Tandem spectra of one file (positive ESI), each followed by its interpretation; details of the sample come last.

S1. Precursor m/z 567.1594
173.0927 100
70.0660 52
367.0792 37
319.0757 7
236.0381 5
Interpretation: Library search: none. No confident formula. Fragments with one fitting formula: 173.0927 C7H13N2O3+, 70.0660 C4H8N+. Possible markers: 70.0660 (proline immonium). It comes off at 837 s.

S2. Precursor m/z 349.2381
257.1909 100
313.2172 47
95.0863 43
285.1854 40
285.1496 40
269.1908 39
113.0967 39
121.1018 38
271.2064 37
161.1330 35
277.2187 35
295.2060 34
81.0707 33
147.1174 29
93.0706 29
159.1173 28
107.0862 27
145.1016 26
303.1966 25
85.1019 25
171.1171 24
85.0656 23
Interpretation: Ion C21H33O4+, likely [M+H]+ of C21H32O4; structure open. It comes off at 830 s.
Peaks: m/z 313.2172 C21H29O2+ (2 H2O lost) | m/z 303.1966 C19H27O3+ (C2H6O lost) | m/z 295.2060 C21H27O+ (3 H2O lost) | m/z 285.1854 C19H25O2+ (C2H8O2 lost) | m/z 277.2187 C18H29O2+ (C3H4O2 lost) | m/z 271.2064 C19H27O+ (C2H6O3 lost) | m/z 269.1908 C19H25O+ (C2H8O3 lost) | m/z 257.1909 C18H25O+ (C3H8O3 lost) | m/z 171.1171 C13H15+ | m/z 161.1330 C12H17+ | m/z 159.1173 C12H15+ | m/z 147.1174 C11H15+ | m/z 145.1016 C11H13+ | m/z 121.1018 C9H13+ | m/z 113.0967 C7H13O+ | m/z 107.0862 C8H11+ | m/z 95.0863 C7H11+ | m/z 93.0706 C7H9+ | m/z 85.1019 C6H13+ | m/z 85.0656 C5H9O+ | m/z 81.0707 C6H9+
Ranked candidates for C21H32O4 [M+H]+: Alfadolone, CC12CC(=O)C3C(CCC4CC(O)CCC43C)C1CCC2C(=O)CO: 26% | CC(=O)C1(O)CCC2C3CCC4CC(O)CCC4(C)C3C(=O)CC21C: 15% | CC(=O)OC1(O)CCC2(C)C(CCC3C4CCC(=O)C4(C)CCC32)C1: 4% | something else: 55%

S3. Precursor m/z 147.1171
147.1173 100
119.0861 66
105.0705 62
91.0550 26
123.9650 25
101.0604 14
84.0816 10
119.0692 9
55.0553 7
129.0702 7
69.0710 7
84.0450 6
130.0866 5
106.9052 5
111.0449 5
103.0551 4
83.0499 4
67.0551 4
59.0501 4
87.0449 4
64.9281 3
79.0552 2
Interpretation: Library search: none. No confident formula. Losses from the precursor: C2H4 to 119.0861, C3H6 to 105.0705, C4H8 to 91.0550, C6H6 to 69.0710. Fragments with one fitting formula: 119.0861 C9H11+, 105.0705 C8H9+, 103.0551 C8H7+, 91.0550 C7H7+, 69.0710 C5H9+, 67.0551 C5H7+, 55.0553 C4H7+. Possible markers: 91.0550 (benzyl or tropylium). It comes off at 834 s.

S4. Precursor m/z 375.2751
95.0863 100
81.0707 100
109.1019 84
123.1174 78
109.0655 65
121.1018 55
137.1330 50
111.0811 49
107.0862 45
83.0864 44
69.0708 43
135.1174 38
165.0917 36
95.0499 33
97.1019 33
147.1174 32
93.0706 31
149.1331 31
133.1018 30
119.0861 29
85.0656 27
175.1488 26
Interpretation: Ion C20H39O6+, likely [M+H]+ of C20H38O6; structure open. It comes off at 835 s.
Peaks: m/z 175.1488 C13H19+ | m/z 165.0917 C10H13O2+ | m/z 149.1331 C11H17+ | m/z 147.1174 C11H15+ | m/z 137.1330 C10H17+ | m/z 135.1174 C10H15+ | m/z 133.1018 C10H13+ | m/z 123.1174 C9H15+ | m/z 121.1018 C9H13+ | m/z 119.0861 C9H11+ | m/z 111.0811 C7H11O+ | m/z 109.1019 C8H13+ | m/z 109.0655 C7H9O+ | m/z 107.0862 C8H11+ | m/z 97.1019 C7H13+ | m/z 95.0863 C7H11+ | m/z 95.0499 C6H7O+ | m/z 93.0706 C7H9+ | m/z 85.0656 C5H9O+ | m/z 83.0864 C6H11+ | m/z 81.0707 C6H9+ | m/z 69.0708 C5H9+

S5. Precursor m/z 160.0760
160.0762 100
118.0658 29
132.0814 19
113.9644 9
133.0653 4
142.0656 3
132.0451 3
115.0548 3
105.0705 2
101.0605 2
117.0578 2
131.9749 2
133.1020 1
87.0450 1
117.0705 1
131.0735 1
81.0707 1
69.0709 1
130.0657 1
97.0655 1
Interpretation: Likely Indole-3-acetaldehyde, O=CCc1c[nH]c2ccccc12 (C10H9NO, [M+H]+). Class: Indoles and derivatives. It comes off at 832 s.
Peaks: m/z 160.0762 C10H10NO+ precursor | m/z 142.0656 C10H8N+ (H2O lost) | m/z 133.0653 C9H9O+ (HCN lost) | m/z 132.0814 C9H10N+ (CO lost) | m/z 132.0451 C8H6NO+ (C2H4 lost) | m/z 118.0658 C8H8N+ (C2H2O lost) | m/z 115.0548 C9H7+ (CH3NO lost) | m/z 105.0705 C8H9+ (C2HNO lost)
Ranked candidates for C10H9NO [M+H]+: Indole-3-acetaldehyde, O=CCc1c[nH]c2ccccc12: 75% | something else: 25%

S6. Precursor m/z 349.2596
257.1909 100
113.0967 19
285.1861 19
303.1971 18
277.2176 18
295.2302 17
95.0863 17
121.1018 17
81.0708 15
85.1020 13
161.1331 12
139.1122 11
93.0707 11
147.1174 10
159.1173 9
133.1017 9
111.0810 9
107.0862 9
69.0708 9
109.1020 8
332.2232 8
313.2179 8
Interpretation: Tentative composition C18H37O6+. This ion alone may not settle the call. It comes off at 832 s.

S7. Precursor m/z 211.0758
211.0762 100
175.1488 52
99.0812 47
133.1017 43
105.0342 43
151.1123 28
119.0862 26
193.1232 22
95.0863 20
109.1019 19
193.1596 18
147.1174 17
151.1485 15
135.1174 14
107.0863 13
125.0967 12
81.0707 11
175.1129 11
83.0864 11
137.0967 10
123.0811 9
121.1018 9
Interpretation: The ion is C14H11O2+. It comes off at 816 s.

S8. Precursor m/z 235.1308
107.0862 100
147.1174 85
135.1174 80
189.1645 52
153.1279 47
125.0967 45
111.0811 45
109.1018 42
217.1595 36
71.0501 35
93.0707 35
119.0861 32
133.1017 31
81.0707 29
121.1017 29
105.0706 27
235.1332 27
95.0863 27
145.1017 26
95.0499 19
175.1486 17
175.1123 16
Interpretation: Tentative composition C12H20NaO3+. This spectrum alone may not be enough to confirm it. It comes off at 839 s.
Peaks: m/z 235.1332 C12H20NaO3+ precursor | m/z 175.1123 C12H15O+ (H5NaO2 lost) | m/z 153.1279 C10H17O+ (C2H3NaO2 lost) | m/z 147.1174 C11H15+ (CH5NaO3 lost) | m/z 145.1017 C11H13+ (CH7NaO3 lost) | m/z 135.1174 C10H15+ | m/z 133.1017 C10H13+ | m/z 125.0967 C8H13O+ | m/z 121.1017 C9H13+ | m/z 119.0861 C9H11+ | m/z 111.0811 C7H11O+ | m/z 109.1018 C8H13+ | m/z 107.0862 C8H11+ | m/z 105.0706 C8H9+ | m/z 95.0863 C7H11+ | m/z 95.0499 C6H7O+ | m/z 93.0707 C7H9+ | m/z 81.0707 C6H9+ | m/z 71.0501 C4H7O+

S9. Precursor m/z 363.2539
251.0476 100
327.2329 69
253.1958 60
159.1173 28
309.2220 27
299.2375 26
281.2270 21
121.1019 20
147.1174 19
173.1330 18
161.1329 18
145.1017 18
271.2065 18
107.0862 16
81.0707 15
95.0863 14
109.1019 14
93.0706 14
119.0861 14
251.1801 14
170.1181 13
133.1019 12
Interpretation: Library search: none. No confident formula. Losses from the precursor: 2 H2O to 327.2329, 3 H2O to 309.2220, CH2O2 + H2O to 299.2375. Fragments with one fitting formula: 173.1330 C13H17+, 161.1329 C12H17+, 159.1173 C12H15+, 147.1174 C11H15+, 145.1017 C11H13+, 133.1019 C10H13+, 121.1019 C9H13+, 119.0861 C9H11+, 109.1019 C8H13+, 107.0862 C8H11+, 95.0863 C7H11+, 93.0706 C7H9+, 81.0707 C6H9+. It comes off at 834 s.

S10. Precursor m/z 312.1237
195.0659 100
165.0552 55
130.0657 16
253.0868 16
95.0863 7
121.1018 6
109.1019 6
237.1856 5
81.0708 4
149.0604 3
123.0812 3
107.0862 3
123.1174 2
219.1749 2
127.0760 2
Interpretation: Ion C18H18NO4+, likely [M+H]+ of C18H17NO4; structure open. It comes off at 824 s.
Peaks: m/z 253.0868 C16H13O3+ (C2H5NO lost) | m/z 195.0659 C10H11O4+ | m/z 165.0552 C9H9O3+ | m/z 130.0657 C9H8N+ | m/z 121.1018 C9H13+ | m/z 109.1019 C8H13+ | m/z 95.0863 C7H11+

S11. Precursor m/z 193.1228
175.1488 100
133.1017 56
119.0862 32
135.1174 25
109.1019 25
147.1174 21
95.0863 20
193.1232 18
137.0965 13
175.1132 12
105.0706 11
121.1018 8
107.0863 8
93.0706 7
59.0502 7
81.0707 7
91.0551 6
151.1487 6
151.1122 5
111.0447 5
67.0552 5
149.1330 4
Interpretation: The ion is C12H17O2+. It comes off at 831 s.
Peaks: m/z 193.1232 C12H17O2+ precursor | m/z 175.1132 C12H15O+ (H2O lost) | m/z 151.1122 C10H15O+ (C2H2O lost) | m/z 149.1330 C11H17+ (CO2 lost) | m/z 147.1174 C11H15+ (CH2O2 lost) | m/z 137.0965 C9H13O+ (C3H4O lost) | m/z 135.1174 C10H15+ (C2H2O2 lost) | m/z 133.1017 C10H13+ (C2H4O2 lost) | m/z 121.1018 C9H13+ (C3H4O2 lost) | m/z 119.0862 C9H11+ (C3H6O2 lost) | m/z 111.0447 C6H7O2+ (C6H10 lost) | m/z 109.1019 C8H13+ (C4H4O2 lost) | m/z 107.0863 C8H11+ (C4H6O2 lost) | m/z 105.0706 C8H9+ (C4H8O2 lost) | m/z 95.0863 C7H11+ (C5H6O2 lost) | m/z 93.0706 C7H9+ | m/z 91.0551 C7H7+ | m/z 81.0707 C6H9+ | m/z 67.0552 C5H7+ | m/z 59.0502 C3H7O+

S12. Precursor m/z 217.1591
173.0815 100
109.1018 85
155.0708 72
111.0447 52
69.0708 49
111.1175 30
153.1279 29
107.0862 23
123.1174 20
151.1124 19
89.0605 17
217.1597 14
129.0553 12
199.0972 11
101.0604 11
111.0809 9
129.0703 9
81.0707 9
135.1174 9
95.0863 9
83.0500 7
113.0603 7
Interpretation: Tentative composition C15H21O+. It comes off at 842 s.

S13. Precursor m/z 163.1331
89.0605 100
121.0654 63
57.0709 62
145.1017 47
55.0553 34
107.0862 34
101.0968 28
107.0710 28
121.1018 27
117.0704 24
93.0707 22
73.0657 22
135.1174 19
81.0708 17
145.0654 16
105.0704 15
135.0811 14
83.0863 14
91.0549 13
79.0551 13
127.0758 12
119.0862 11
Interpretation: Ion C8H19O3+, likely [M+H]+ of C8H18O3; structure open. It comes off at 841 s.
Peaks: m/z 107.0710 C4H11O3+ (C4H8 lost) | m/z 101.0968 C6H13O+ (C2H6O2 lost) | m/z 93.0707 C7H9+ (CH10O3 lost) | m/z 89.0605 C4H9O2+ (C4H10O lost) | m/z 83.0863 C6H11+ (C2H8O3 lost) | m/z 81.0708 C6H9+ (C2H10O3 lost) | m/z 79.0551 C6H7+ (C2H12O3 lost) | m/z 73.0657 C4H9O+ (C4H10O2 lost) | m/z 57.0709 C4H9+ | m/z 55.0553 C4H7+
Ranked candidates for C8H18O3 [M+H]+: CC(O)CCOCCC(C)O: 13% | 1-methoxy-3-[(2-methylpropan-2-yl)oxy]propan-2-ol, COCC(O)COC(C)(C)C: 4% | something else: 83%

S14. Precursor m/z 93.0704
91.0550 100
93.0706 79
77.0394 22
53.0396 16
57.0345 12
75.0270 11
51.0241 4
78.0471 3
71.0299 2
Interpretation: The ion is C7H9+. Possibly formed in the source. It comes off at 840 s.

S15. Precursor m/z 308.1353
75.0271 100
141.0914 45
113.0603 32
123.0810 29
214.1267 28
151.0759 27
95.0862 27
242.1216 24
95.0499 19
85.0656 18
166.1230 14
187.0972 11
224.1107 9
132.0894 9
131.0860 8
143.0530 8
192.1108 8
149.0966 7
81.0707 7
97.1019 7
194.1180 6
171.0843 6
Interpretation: Tentative composition C13H26NO3S2+. It comes off at 840 s.
Peaks: m/z 242.1216 C12H20NO2S+ (CH6OS lost) | m/z 224.1107 C12H18NOS+ (CH8O2S lost) | m/z 214.1267 C11H20NOS+ (C2H6O2S lost) | m/z 194.1180 C11H16NO2+ | m/z 171.0843 C9H15OS+ | m/z 166.1230 C10H16NO+ | m/z 151.0759 C9H11O2+ | m/z 149.0966 C10H13O+ | m/z 143.0530 C7H11OS+ | m/z 141.0914 C8H13O2+ | m/z 131.0860 C10H11+ | m/z 123.0810 C8H11O+ | m/z 113.0603 C6H9O2+ | m/z 97.1019 C7H13+ | m/z 95.0862 C7H11+ | m/z 95.0499 C6H7O+ | m/z 85.0656 C5H9O+ | m/z 81.0707 C6H9+ | m/z 75.0271 C3H7S+

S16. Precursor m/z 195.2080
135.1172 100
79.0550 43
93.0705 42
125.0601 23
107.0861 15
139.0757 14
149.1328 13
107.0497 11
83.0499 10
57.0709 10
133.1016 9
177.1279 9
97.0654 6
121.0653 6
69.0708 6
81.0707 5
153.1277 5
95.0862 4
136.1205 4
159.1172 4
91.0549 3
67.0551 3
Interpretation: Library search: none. No confident formula. It comes off at 840 s.

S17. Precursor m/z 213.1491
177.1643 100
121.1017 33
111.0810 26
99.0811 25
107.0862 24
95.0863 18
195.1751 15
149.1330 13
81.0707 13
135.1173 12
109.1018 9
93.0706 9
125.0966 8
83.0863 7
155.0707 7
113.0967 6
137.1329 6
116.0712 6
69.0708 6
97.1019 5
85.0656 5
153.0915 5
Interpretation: The ion is C12H21O3+. It comes off at 817 s.
Peaks: m/z 155.0707 C8H11O3+ (C4H10 lost) | m/z 153.0915 C9H13O2+ (C3H8O lost) | m/z 149.1330 C11H17+ (CH2O2 + H2O lost) | m/z 137.1329 C10H17+ (C2H4O3 lost) | m/z 135.1173 C10H15+ (C2H6O3 lost) | m/z 125.0966 C8H13O+ (C4H8O2 lost) | m/z 121.1017 C9H13+ (C3H8O3 lost) | m/z 113.0967 C7H13O+ | m/z 111.0810 C7H11O+ | m/z 109.1018 C8H13+ | m/z 107.0862 C8H11+ | m/z 99.0811 C6H11O+ | m/z 97.1019 C7H13+ | m/z 95.0863 C7H11+ | m/z 93.0706 C7H9+ | m/z 85.0656 C5H9O+ | m/z 83.0863 C6H11+ | m/z 81.0707 C6H9+ | m/z 69.0708 C5H9+

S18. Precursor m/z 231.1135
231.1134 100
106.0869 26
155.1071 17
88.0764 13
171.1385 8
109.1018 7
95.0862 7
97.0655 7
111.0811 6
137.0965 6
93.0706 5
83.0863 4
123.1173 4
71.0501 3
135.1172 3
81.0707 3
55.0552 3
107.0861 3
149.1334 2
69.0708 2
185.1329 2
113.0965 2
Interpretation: Tentative composition C13H15N2O2+. It comes off at 826 s.

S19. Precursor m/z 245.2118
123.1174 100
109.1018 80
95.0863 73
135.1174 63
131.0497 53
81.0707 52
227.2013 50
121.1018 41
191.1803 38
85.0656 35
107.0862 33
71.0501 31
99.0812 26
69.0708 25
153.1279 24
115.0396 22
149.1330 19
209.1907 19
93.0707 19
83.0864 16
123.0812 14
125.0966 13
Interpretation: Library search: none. No confident formula. Losses from the precursor: H2O to 227.2013, 2 H2O to 209.1907, 3 H2O to 191.1803. Fragments with one fitting formula: 99.0812 C6H11O+, 85.0656 C5H9O+, 83.0864 C6H11+, 71.0501 C4H7O+, 69.0708 C5H9+. It comes off at 831 s.

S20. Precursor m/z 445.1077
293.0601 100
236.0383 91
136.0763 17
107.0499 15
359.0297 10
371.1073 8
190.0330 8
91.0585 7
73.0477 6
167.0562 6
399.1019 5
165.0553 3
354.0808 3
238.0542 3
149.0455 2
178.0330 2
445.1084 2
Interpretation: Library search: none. Formula candidates: C21H21N2O7S+ (91% of fragment height); C15H22N2NaO12+ (86% of fragment height). If right, neutral C21H20N2O7S, [M+H]+. Under C21H21N2O7S+: assigned ions: 399.1019 C20H19N2O5S+, 371.1073 C19H19N2O4S+, 293.0601 C13H13N2O4S+, 190.0330 C10H8NOS+, 167.0562 C5H11O6+, 136.0763 C8H10NO+, 107.0499 C7H7O+, 91.0585 C4H11S+. It comes off at 821 s.

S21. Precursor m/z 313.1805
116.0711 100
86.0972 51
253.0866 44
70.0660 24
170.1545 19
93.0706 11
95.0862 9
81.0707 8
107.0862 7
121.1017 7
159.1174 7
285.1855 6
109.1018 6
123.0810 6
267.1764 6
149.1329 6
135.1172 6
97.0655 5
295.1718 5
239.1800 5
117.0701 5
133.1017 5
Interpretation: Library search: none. No confident formula. Fragments with one fitting formula: 159.1174 C12H15+, 149.1329 C11H17+, 135.1172 C10H15+, 121.1017 C9H13+, 117.0701 C9H9+, 109.1018 C8H13+, 107.0862 C8H11+, 97.0655 C6H9O+, 95.0862 C7H11+, 93.0706 C7H9+, 86.0972 C5H12N+, 81.0707 C6H9+, 70.0660 C4H8N+. Possible markers: 86.0972 (leucine or isoleucine immonium), 70.0660 (proline immonium). It comes off at 834 s.

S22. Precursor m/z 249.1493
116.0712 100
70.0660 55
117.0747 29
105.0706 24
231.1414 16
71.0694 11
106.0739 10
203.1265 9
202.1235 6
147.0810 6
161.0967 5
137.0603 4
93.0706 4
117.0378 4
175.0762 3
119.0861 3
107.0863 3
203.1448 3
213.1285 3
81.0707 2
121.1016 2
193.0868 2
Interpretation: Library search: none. No confident formula. Fragments with one fitting formula: 105.0706 C8H9+, 70.0660 C4H8N+. Possible markers: 70.0660 (proline immonium). It comes off at 825 s.

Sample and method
Source: Mus musculus
Instrument: Q-Exactive
Study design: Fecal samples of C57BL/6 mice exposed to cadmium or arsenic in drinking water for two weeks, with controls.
Time: 2 weeks exposure
Method: nanoLC Q-Exactive positive DDA
Medium: drinking water
Strain: C57BL/6
Material: feces
Title: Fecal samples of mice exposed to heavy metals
